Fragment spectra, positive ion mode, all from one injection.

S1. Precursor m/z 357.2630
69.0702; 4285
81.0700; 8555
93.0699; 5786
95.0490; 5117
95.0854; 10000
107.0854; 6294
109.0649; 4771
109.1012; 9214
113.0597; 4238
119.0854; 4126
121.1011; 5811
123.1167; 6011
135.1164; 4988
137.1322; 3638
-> By mass alone: 137.1322 C10H17+, 135.1164 C10H15+, 123.1167 C9H15+, 121.1011 C9H13+, 119.0854 C9H11+, 109.1012 C8H13+, 107.0854 C8H11+, 95.0854 C7H11+, 93.0699 C7H9+, 81.0700 C6H9+, 69.0702 C5H9+. Formula: undetermined. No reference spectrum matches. RT = 3.2 min

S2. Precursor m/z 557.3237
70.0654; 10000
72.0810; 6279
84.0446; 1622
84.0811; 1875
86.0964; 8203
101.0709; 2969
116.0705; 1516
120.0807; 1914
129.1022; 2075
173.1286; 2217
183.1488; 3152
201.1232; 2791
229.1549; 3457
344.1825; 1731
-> By mass alone: 120.0807 C8H10N+, 116.0705 C5H10NO2+, 101.0709 C4H9N2O+, 86.0964 C5H12N+, 84.0811 C5H10N+, 84.0446 C4H6NO+, 72.0810 C4H10N+, 70.0654 C4H8N+. Commonly read as 120.0807 (phenylalanine immonium), 86.0964 (leucine or isoleucine immonium), 84.0811 (lysine or pipecolate immonium), though other structures fit. Formula: undetermined. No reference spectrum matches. RT = 2.3 min

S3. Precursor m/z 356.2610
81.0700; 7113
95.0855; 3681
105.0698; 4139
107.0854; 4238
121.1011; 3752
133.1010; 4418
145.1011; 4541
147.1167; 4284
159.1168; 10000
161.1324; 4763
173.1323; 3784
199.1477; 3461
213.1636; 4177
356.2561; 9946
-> By mass alone: 159.1168 C12H15+, 147.1167 C11H15+, 145.1011 C11H13+, 133.1010 C10H13+, 121.1011 C9H13+, 107.0854 C8H11+, 105.0698 C8H9+, 95.0855 C7H11+, 81.0700 C6H9+. Formula candidates: C20H38NO2S+ (86% of fragment height). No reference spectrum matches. RT = 3.8 min

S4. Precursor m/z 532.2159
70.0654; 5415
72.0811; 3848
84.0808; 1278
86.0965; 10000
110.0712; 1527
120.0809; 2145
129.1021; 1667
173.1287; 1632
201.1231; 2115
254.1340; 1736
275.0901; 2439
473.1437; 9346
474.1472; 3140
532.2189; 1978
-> Losses from the precursor: C3H9N to 473.1437. By mass alone: 120.0809 C8H10N+, 86.0965 C5H12N+, 84.0808 C5H10N+, 72.0811 C4H10N+, 70.0654 C4H8N+. Commonly read as 120.0809 (phenylalanine immonium), 86.0965 (leucine or isoleucine immonium), 70.0654 (proline immonium), though other structures fit. Formula: undetermined. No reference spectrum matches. RT = 2.1 min

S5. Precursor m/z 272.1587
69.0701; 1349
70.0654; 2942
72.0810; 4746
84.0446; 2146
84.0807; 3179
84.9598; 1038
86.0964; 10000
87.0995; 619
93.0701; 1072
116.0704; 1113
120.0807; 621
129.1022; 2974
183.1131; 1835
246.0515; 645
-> By mass alone: 120.0807 C8H10N+, 116.0704 C5H10NO2+, 86.0964 C5H12N+, 84.0807 C5H10N+, 84.0446 C4H6NO+, 72.0810 C4H10N+, 70.0654 C4H8N+, 69.0701 C5H9+. Commonly read as 86.0964 (leucine or isoleucine immonium), 84.0807 (lysine or pipecolate immonium), 84.0446 (glutamate or glutamine fragment), though other structures fit. Formula candidates: C12H22N3O4+ (86% of fragment height). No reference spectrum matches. RT = 1.9 min

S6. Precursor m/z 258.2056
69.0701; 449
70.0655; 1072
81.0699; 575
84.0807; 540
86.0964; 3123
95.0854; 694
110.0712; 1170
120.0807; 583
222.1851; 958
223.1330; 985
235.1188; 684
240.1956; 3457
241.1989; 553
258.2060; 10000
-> C14H28NO3+; most likely C14H27NO3 as [M+H]+. No structure assigned. RT = 2.3 min.
Ranked candidates for C14H27NO3 [M+H]+: 14% CC1NC(CCCCCCCC(=O)O)CCC1O; 86% other
Fragment ions: 69.0701 C5H9+ (C9H19NO3 lost); 70.0655 C4H8N+ (C10H20O3 lost); 81.0699 C6H9+ (C8H19NO3 lost); 84.0807 C5H10N+ (C9H18O3 lost); 86.0964 C5H12N+ (C9H16O3 lost); 95.0854 C7H11+ (C7H17NO3 lost); 120.0807 C8H10N+ (C6H18O3 lost); 222.1851 C14H24NO+ (2 H2O lost); 240.1956 C14H26NO2+ (H2O lost); 258.2060 C14H28NO3+ (precursor)

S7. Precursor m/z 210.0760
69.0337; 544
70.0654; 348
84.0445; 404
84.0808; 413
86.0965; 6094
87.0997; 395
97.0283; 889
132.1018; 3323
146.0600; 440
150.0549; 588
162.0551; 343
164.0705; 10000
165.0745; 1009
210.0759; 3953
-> C10H12NO4+; most likely C10H11NO4 as [M+H]+. No structure assigned. RT = 0.4 min

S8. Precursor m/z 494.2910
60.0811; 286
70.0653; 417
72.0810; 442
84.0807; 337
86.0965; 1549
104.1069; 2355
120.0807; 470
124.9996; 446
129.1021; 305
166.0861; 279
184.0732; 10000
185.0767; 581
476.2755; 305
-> By mass alone: 104.1069 C5H14NO+, 86.0965 C5H12N+. Commonly read as 104.1069 (choline), though other structures fit. Formula: undetermined. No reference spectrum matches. RT = 3.0 min

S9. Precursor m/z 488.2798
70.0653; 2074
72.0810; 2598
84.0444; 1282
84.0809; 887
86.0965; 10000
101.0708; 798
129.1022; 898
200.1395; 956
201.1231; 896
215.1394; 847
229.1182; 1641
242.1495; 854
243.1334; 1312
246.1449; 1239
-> By mass alone: 101.0708 C4H9N2O+, 86.0965 C5H12N+, 84.0809 C5H10N+, 84.0444 C4H6NO+, 72.0810 C4H10N+, 70.0653 C4H8N+. Commonly read as 86.0965 (leucine or isoleucine immonium), 70.0653 (proline immonium), though other structures fit. Formula: undetermined. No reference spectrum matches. RT = 1.9 min

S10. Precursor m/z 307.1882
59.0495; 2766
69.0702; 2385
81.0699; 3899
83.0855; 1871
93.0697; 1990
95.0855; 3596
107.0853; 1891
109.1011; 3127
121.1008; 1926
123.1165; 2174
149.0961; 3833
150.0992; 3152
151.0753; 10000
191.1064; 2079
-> C18H27O4+; most likely C18H26O4 as [M+H]+. No structure assigned. This scan alone may not settle the call. RT = 4.6 min.
Ranked candidates for C18H26O4 [M+H]+: 39% 5'-Carboxy-gamma-chromanol, Cc1c(O)cc2c(c1C)OC(C)(CCCC(C)C(=O)O)CC2; 61% other
Fragment ions: 59.0495 C3H7O+; 69.0702 C5H9+; 81.0699 C6H9+; 83.0855 C6H11+; 93.0697 C7H9+; 95.0855 C7H11+; 107.0853 C8H11+; 109.1011 C8H13+ (C10H14O4 lost); 121.1008 C9H13+ (C9H14O4 lost); 123.1165 C9H15+ (C9H12O4 lost); 149.0961 C10H13O+ (C8H14O3 lost); 151.0753 C9H11O2+ (C9H16O2 lost); 191.1064 C12H15O2+ (C6H12O2 lost)

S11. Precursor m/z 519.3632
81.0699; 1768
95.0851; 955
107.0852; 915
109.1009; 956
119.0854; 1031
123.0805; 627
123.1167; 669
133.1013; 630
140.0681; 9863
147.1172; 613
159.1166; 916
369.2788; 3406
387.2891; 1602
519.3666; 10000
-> By mass alone: 159.1166 C12H15+, 147.1172 C11H15+, 133.1013 C10H13+, 123.1167 C9H15+, 119.0854 C9H11+, 109.1009 C8H13+, 107.0852 C8H11+, 95.0851 C7H11+, 81.0699 C6H9+. Formula: undetermined. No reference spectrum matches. RT = 4.2 min

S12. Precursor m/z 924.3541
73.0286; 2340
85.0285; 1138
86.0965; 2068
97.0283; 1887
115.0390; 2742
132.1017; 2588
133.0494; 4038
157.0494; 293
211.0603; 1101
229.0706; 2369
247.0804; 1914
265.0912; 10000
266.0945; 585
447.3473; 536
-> By mass alone: 115.0390 C5H7O3+, 86.0965 C5H12N+, 85.0285 C4H5O2+, 73.0286 C3H5O2+. Commonly read as 86.0965 (leucine or isoleucine immonium), though other structures fit. Formula: undetermined. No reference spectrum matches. RT = 0.4 min

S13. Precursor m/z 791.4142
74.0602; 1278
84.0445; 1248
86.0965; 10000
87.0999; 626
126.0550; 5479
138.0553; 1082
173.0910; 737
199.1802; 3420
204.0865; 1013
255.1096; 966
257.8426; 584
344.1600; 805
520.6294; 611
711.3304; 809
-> C33H59N8O14+; most likely C33H58N8O14 as [M+H]+. No structure assigned. RT = 1.7 min.
Fragment ions: 74.0602 C3H8NO+; 84.0445 C4H6NO+; 86.0965 C5H12N+; 126.0550 C6H8NO2+; 138.0553 C7H8NO2+; 173.0910 C7H13N2O3+; 199.1802 C11H23N2O+; 711.3304 C30H47N8O12+ (C3H12O2 lost)

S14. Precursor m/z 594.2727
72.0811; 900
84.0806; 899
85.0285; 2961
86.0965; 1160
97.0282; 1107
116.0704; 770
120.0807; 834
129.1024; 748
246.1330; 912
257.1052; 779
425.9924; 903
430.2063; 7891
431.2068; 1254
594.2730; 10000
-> By mass alone: 120.0807 C8H10N+, 116.0704 C5H10NO2+, 86.0965 C5H12N+, 85.0285 C4H5O2+, 84.0806 C5H10N+, 72.0811 C4H10N+. Formula candidates: C26H44NO14+ (82% of fragment height). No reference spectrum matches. RT = 0.5 min

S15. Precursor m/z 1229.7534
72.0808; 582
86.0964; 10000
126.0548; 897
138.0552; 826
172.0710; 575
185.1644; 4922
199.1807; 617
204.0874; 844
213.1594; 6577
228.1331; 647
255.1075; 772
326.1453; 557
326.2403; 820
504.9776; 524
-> By mass alone: 86.0964 C5H12N+, 72.0808 C4H10N+. Commonly read as 86.0964 (leucine or isoleucine immonium), though other structures fit. Formula: undetermined. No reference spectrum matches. RT = 3.1 min

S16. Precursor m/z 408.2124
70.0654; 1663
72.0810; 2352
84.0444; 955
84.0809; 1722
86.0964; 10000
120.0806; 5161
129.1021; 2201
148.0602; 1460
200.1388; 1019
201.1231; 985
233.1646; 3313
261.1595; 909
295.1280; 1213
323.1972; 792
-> Tentatively Leu-Phe-Glu, CC(C)CC(N)C(=O)NC(Cc1ccccc1)C(=O)NC(CCC(=O)O)C(=O)O or a related isomer (C20H29N3O6, [M+H]+). Likely class: Polypeptides. RT = 1.9 min.
Ranked candidates for C20H29N3O6 [M+H]+: 17% Ile-Phe-Glu, CCC(C)C(N)C(=O)NC(Cc1ccccc1)C(=O)NC(CCC(=O)O)C(=O)O; 12% Leu-Phe-Glu, CC(C)CC(N)C(=O)NC(Cc1ccccc1)C(=O)NC(CCC(=O)O)C(=O)O; 71% other
Fragment ions: 70.0654 C4H8N+; 72.0810 C4H10N+; 84.0444 C4H6NO+; 84.0809 C5H10N+; 86.0964 C5H12N+; 120.0806 C8H10N+; 129.1021 C6H13N2O+; 148.0602 C5H10NO4+; 200.1388 C9H18N3O2+; 201.1231 C9H17N2O3+; 233.1646 C14H21N2O+ (C6H9NO5 lost); 261.1595 C15H21N2O2+ (C5H9NO4 lost); 295.1280 C14H19N2O5+ (C6H11NO lost); 323.1972 C17H27N2O4+ (C3H3NO2 lost)

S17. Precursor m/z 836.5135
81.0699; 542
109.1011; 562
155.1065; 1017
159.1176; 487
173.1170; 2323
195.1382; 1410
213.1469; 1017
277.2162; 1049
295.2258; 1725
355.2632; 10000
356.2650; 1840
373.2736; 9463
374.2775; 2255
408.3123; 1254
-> By mass alone: 109.1011 C8H13+, 81.0699 C6H9+. Formula: undetermined. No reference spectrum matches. RT = 3.8 min

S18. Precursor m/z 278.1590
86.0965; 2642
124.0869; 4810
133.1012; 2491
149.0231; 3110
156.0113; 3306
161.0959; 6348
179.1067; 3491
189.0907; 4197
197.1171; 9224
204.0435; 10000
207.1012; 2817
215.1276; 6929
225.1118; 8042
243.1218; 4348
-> The ion is C12H24NO6+. RT = 2.6 min.
Fragment ions: 133.1012 C10H13+ (C2H11NO6 lost); 149.0231 C8H5O3+ (C4H19NO3 lost); 161.0959 C11H13O+ (CH11NO5 lost); 179.1067 C11H15O2+ (CH9NO4 lost); 189.0907 C12H13O2+ (H11NO4 lost); 197.1171 C11H17O3+ (CH7NO3 lost); 207.1012 C12H15O3+ (H9NO3 lost); 215.1276 C11H19O4+ (CH5NO2 lost); 225.1118 C12H17O4+ (2 H2O + NH3 lost); 243.1218 C12H19O5+ (H2O + NH3 lost)

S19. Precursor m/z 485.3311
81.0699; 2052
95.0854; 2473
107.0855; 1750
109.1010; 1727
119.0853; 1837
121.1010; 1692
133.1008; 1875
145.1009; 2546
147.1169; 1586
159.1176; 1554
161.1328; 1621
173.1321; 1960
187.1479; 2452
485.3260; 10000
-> By mass alone: 173.1321 C13H17+, 161.1328 C12H17+, 159.1176 C12H15+, 147.1169 C11H15+, 145.1009 C11H13+, 133.1008 C10H13+, 121.1010 C9H13+, 119.0853 C9H11+, 109.1010 C8H13+, 107.0855 C8H11+, 95.0854 C7H11+, 81.0699 C6H9+. Formula: undetermined. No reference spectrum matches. RT = 4.3 min

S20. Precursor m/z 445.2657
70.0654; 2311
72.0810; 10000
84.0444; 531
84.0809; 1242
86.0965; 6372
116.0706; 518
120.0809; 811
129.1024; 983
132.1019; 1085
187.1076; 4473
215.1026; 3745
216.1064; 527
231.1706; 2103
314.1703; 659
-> C20H37N4O7+; most likely C20H36N4O7 as [M+H]+. No structure assigned. This scan alone may not settle the call. RT = 2.3 min.
Fragment ions: 70.0654 C4H8N+; 72.0810 C4H10N+; 84.0444 C4H6NO+; 84.0809 C5H10N+; 86.0965 C5H12N+; 116.0706 C5H10NO2+; 120.0809 C8H10N+; 129.1024 C6H13N2O+; 132.1019 C6H14NO2+; 187.1076 C8H15N2O3+; 215.1026 C9H15N2O4+; 231.1706 C11H23N2O3+; 314.1703 C14H24N3O5+ (C6H13NO2 lost)

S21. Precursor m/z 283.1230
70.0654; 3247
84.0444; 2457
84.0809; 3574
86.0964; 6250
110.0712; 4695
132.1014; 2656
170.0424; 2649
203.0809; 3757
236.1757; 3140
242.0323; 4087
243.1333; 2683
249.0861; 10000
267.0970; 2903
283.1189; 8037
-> Reads as metal adduct ion. RT = 0.8 min

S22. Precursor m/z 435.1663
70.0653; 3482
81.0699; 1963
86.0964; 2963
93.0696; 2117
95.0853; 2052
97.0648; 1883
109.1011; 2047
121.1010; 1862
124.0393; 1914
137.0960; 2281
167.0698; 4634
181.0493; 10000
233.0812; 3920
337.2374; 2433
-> By mass alone: 121.1010 C9H13+, 109.1011 C8H13+, 95.0853 C7H11+, 93.0696 C7H9+, 86.0964 C5H12N+, 81.0699 C6H9+, 70.0653 C4H8N+. Commonly read as 86.0964 (leucine or isoleucine immonium), 70.0653 (proline immonium), though other structures fit. Formula: undetermined. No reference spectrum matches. RT = 2.9 min

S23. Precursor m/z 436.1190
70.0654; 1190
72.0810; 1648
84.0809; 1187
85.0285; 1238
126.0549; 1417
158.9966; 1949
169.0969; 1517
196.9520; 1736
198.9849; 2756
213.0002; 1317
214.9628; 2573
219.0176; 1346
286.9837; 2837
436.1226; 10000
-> By mass alone: 85.0285 C4H5O2+, 84.0809 C5H10N+, 72.0810 C4H10N+, 70.0654 C4H8N+. Commonly read as 84.0809 (lysine or pipecolate immonium), 70.0654 (proline immonium), though other structures fit. Formula candidates: C19H22N3O7S+ (90% of fragment height). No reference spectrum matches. RT = 0.3 min

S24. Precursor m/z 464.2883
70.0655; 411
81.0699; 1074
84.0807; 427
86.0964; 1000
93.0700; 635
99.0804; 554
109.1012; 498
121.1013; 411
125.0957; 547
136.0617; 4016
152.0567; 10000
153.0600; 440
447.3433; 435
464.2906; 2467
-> By mass alone: 93.0700 C7H9+, 86.0964 C5H12N+, 81.0699 C6H9+. Formula: undetermined. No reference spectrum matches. RT = 3.4 min

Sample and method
Source: Mus musculus
Acquired on: Q Exactive
Study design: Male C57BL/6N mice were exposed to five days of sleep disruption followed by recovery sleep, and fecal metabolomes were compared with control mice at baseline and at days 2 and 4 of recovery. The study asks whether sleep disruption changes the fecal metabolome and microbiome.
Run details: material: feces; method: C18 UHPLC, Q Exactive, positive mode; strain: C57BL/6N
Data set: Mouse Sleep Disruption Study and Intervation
